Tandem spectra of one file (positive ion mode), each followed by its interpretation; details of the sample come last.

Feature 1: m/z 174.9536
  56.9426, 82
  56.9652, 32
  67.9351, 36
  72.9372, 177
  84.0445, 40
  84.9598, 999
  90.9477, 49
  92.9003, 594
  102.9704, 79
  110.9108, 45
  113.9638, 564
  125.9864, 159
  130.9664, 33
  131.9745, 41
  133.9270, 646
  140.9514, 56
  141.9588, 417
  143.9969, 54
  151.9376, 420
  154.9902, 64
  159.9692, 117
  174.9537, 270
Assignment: Likely inorganic or metal-containing ion. Estimated probability 0.80. tR 5.9 min.

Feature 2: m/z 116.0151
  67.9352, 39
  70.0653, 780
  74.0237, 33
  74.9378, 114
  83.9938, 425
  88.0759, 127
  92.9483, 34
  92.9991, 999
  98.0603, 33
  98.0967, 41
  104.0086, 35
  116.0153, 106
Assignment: No formula scored well. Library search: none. tR 6.0 min.

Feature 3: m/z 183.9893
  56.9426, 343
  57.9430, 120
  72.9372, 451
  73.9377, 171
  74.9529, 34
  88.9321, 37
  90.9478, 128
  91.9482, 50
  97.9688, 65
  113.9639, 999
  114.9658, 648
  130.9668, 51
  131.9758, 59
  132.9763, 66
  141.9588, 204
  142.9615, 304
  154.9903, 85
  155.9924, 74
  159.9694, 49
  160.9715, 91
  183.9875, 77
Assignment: Likely inorganic or metal-containing ion. Estimated probability 0.80. tR 6.0 min.

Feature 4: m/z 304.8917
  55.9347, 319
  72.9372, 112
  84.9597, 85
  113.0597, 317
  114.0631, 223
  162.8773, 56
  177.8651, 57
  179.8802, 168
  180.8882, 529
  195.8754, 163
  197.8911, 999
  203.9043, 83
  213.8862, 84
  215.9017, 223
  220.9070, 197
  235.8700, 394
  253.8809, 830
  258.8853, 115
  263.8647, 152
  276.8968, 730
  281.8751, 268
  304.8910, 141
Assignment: Likely inorganic or metal-containing ion. Estimated probability 0.80. tR 6.0 min.

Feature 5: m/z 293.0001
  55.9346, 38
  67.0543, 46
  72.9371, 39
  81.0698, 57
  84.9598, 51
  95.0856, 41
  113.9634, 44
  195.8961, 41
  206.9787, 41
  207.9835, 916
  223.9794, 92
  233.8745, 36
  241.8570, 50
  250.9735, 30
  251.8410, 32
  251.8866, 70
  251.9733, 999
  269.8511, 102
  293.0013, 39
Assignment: Likely inorganic or metal-containing ion. Estimated probability 0.65. tR 6.1 min.

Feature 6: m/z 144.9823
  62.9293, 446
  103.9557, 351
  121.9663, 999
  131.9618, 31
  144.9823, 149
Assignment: Likely inorganic or metal-containing ion. Estimated probability 0.80. tR 6.1 min.

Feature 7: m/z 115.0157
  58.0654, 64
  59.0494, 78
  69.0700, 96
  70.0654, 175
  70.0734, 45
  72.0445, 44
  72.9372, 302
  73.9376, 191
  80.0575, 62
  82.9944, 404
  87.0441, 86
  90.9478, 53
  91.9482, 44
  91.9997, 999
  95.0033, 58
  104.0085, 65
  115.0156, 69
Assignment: No formula scored well. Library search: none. tR 6.1 min.

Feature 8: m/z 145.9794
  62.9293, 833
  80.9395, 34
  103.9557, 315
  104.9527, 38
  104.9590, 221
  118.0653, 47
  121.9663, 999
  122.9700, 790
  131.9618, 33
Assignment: Likely inorganic or metal-containing ion. Estimated probability 0.80. tR 6.2 min.

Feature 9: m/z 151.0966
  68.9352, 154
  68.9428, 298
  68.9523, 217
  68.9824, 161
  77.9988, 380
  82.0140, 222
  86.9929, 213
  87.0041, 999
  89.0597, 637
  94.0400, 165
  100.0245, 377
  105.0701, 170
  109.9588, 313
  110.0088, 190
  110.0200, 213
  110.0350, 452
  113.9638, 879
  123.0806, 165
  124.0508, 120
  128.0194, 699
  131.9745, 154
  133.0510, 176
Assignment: Ion formula probably C6H15O4+. tR 6.2 min.

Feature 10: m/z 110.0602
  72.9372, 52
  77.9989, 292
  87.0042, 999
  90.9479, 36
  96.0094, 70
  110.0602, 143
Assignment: Ion formula probably C6H8NO+. Much of the strong signal is not assigned to this ion. tR 6.5 min.

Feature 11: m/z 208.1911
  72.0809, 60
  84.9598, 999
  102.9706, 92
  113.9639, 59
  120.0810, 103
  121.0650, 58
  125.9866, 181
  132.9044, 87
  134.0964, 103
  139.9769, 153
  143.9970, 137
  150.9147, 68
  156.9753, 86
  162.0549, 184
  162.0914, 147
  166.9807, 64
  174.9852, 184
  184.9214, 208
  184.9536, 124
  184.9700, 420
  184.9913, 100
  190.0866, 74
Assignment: Ion formula probably C10H26NO3+. This spectrum alone may not be enough to confirm it. Much of the strong signal is not assigned to this ion. tR 6.6 min.

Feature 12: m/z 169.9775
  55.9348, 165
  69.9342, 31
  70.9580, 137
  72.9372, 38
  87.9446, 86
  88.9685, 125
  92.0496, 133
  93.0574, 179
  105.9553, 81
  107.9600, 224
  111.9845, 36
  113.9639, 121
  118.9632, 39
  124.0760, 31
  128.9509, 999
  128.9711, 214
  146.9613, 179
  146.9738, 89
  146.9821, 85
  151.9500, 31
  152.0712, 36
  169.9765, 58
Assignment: Likely inorganic or metal-containing ion. Estimated probability 0.80. tR 6.8 min.

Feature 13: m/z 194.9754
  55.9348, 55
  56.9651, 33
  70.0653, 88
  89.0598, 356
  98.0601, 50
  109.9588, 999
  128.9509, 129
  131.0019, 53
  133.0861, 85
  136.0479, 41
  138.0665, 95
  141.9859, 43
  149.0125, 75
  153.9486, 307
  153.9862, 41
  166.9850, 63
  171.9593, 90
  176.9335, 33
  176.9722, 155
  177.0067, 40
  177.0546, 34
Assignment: No formula scored well. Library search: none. tR 6.9 min.

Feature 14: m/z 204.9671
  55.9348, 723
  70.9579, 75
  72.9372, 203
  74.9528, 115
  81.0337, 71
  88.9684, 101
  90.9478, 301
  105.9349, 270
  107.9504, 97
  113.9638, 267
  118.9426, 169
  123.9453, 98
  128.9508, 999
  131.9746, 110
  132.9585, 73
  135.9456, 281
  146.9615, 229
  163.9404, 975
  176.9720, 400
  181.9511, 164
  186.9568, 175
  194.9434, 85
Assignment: Likely inorganic or metal-containing ion. Estimated probability 0.80. tR 6.9 min.

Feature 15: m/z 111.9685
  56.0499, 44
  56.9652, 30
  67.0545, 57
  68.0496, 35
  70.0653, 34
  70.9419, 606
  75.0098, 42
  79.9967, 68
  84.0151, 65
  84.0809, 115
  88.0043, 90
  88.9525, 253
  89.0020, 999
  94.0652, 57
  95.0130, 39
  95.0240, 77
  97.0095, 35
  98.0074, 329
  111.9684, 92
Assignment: No formula scored well. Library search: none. tR 6.9 min.

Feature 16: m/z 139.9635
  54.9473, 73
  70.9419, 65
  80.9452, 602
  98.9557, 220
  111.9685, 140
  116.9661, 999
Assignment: Likely inorganic or metal-containing ion. Estimated probability 0.80. tR 6.9 min.

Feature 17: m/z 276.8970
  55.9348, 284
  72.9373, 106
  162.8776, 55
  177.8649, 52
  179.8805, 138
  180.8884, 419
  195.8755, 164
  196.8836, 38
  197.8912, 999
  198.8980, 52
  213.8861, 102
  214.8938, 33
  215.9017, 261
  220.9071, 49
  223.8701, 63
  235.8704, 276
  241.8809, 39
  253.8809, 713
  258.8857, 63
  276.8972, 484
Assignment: Likely inorganic or metal-containing ion. Estimated probability 0.80. tR 6.9 min.

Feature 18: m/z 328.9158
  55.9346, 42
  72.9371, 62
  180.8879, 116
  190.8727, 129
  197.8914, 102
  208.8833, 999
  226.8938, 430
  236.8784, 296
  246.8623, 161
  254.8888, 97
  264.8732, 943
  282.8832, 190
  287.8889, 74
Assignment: Likely inorganic or metal-containing ion. Estimated probability 0.80. tR 7.0 min.

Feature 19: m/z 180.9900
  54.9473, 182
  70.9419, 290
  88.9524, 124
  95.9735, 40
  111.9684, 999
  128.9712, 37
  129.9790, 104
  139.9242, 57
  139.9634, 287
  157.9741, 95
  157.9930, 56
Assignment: Likely inorganic or metal-containing ion. Estimated probability 0.80. tR 7.0 min.

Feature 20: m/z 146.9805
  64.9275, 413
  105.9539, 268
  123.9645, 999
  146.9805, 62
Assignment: Likely inorganic or metal-containing ion. Estimated probability 0.80. tR 7.0 min.

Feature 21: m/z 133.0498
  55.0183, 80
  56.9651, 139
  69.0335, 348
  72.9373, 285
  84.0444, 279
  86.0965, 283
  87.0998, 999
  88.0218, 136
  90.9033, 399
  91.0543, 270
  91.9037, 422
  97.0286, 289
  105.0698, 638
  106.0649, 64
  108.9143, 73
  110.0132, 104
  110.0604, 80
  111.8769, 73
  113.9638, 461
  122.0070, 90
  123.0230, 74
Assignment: Mass differences fit 2 H2O to 97.0286, CH2O2 + H2O to 69.0335. Low-mass fragments fit 110.0604 C6H8NO+, 84.0444 C4H6NO+, 69.0335 C4H5O+, 55.0183 C3H3O+. Commonly read as 84.0444 (glutamate or glutamine fragment), though other structures fit. No formula scored well. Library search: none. tR 7.4 min.

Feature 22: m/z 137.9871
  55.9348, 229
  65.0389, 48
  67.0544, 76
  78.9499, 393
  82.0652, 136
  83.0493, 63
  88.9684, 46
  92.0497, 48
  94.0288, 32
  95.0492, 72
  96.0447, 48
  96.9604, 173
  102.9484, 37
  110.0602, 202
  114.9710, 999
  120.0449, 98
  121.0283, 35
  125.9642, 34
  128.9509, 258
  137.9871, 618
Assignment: Probably not a sample metabolite as such: iron adduct ion, FeC4H6N2+. Estimated probability 0.97. tR 7.5 min.

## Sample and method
Instrument: Q Exactive
Method: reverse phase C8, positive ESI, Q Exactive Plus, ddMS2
Run type: blank
Data set: Mice GIMap Large-Intestine Positive
Accession: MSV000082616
